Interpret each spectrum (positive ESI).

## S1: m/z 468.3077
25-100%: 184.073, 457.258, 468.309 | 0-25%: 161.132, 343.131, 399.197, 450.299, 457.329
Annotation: The ion is C22H47NO7P+. Likely class: Glycerophospholipids. A better scan would help confirm this. It comes off at 1.0 min.

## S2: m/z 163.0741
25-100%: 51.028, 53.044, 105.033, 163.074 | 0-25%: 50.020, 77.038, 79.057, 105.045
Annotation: Low-mass fragments fit 105.045 C6H5N2+, 77.038 C6H5+. It comes off at 1.0 min.

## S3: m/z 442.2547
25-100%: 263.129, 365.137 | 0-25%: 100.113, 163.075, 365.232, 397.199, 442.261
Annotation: Losses from the precursor: C2H7N to 397.199. Low-mass fragments fit 100.113 C6H14N+. It comes off at 1.0 min.

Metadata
Species: Mus musculus
Study design: Agouti mouse dams were fed control, Mediterranean or western diets before and during pregnancy and lactation. Plasma lipidomics of offspring at about 10 months of age tests whether prenatal diet changes lipid composition and metabolic risk.
Run details: method: QTOF positive mode; time: 10.5 months of age; material: plasma; treatment: control diet (maternal)
Data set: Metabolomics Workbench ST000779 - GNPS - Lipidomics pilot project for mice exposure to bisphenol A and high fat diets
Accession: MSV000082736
